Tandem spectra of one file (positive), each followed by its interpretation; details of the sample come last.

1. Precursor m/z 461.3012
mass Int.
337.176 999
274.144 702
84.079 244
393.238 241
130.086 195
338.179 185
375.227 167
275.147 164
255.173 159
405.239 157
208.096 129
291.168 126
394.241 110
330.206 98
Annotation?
Likely formula C26H40N2O5 ([M+H]+, ion C26H41N2O5+). tR 299 s.
Fragment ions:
  84.079 = C5H10N+
  130.086 = C6H12NO2+
  208.096 = C11H14NO3+
  255.173 = C18H23O+
  274.144 = C16H20NO3+
  291.168 = C16H23N2O3+
  330.206 = C20H28NO3+
  375.227 = C21H31N2O4+

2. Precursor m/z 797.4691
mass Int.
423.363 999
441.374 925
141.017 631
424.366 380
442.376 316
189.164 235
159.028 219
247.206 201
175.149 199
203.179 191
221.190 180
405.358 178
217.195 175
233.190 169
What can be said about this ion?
Composition C42H69O14+; not identified further. Another ion of the same compound would help confirm this. tR 324 s.

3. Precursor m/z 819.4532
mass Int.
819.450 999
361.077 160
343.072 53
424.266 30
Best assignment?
Composition C42H68NaO14+; not identified further. This scan alone may not settle the call. tR 325 s.

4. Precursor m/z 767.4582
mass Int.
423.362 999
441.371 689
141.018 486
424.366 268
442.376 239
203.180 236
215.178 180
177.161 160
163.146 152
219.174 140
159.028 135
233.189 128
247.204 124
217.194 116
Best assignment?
Composition C41H67O13+; not identified further. tR 327 s.
Fragment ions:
  141.018 = C6H5O4+
  159.028 = C6H7O5+
  163.146 = C12H19+
  215.178 = C16H23+
  217.194 = C16H25+
  219.174 = C15H23O+
  233.189 = C16H25O+
  247.204 = C17H27O+
  441.371 = C30H49O2+

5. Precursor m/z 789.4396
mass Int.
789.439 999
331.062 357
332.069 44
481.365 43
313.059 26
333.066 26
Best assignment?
[M+Na]+ of C41H66O13; probably Soyasaponin IV, CC1(C)CC(O)C2(C)CCC3(C)C(=CCC4C5(C)CCC(OC6OC(C(=O)O)C(O)C(O)C6OC6OCC(O)C(O)C6O)C(C)(CO)C5CCC43C)C2C1 or a near isomer. tR 328 s.
Chance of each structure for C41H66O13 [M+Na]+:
  Soyasaponin IV, CC1(C)CC(O)C2(C)CCC3(C)C(=CCC4C5(C)CCC(OC6OC(C(=O)O)C(O)C(O)C6OC6OCC(O)C(O)C6O)C(C)(CO)C5CCC43C)C2C1, p=0.23
  none of these, p=0.77
Fragment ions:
  331.062 = C11H16NaO10+
  789.439 = C41H66NaO13+ (precursor)

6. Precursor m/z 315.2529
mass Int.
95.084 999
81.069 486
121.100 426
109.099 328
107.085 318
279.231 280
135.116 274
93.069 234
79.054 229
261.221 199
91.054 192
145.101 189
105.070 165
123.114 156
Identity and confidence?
Composition C18H35O4+; not identified further. This scan alone may not settle the call. tR 336 s.
Fragment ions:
  79.054 = C6H7+
  81.069 = C6H9+
  91.054 = C7H7+
  93.069 = C7H9+
  95.084 = C7H11+
  105.070 = C8H9+
  107.085 = C8H11+
  121.100 = C9H13+
  135.116 = C10H15+
  145.101 = C11H13+
  261.221 = C18H29O+
  279.231 = C18H31O2+

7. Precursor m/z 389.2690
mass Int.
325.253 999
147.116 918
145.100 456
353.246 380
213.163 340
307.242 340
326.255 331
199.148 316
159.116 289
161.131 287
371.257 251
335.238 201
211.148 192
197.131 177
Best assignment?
Composition C24H37O4+; not identified further. Class: Steroids and steroid derivatives. tR 345 s.
Fragment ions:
  145.100 = C11H13+
  147.116 = C11H15+
  159.116 = C12H15+
  161.131 = C12H17+
  197.131 = C15H17+
  199.148 = C15H19+
  211.148 = C16H19+
  213.163 = C16H21+
  307.242 = C23H31+
  353.246 = C24H33O2+
  371.257 = C24H35O3+

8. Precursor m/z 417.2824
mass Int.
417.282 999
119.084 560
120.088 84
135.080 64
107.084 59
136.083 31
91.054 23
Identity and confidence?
Tentative composition C20H42NaO7+. Another ion of the same compound would help confirm this. tR 349 s.
Fragment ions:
  91.054 = C7H7+
  107.084 = C8H11+
  119.084 = C9H11+
  135.080 = C9H11O+
  417.282 = C20H42NaO7+ (precursor)

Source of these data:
Organism: Mus musculus
MS platform: maXis
Genotype: ChAT-Cre
Latitude and longitude as deposited: 34.15 N, 118.14 W
Extract: 50% methanol
Material: fecal pellet
Time: post-injection day 9
Method: C18 UHPLC maXis positive
Treatment: DREADD stimulation
Project: Caltech - Metabolomics Mouse Gut Samples
Repository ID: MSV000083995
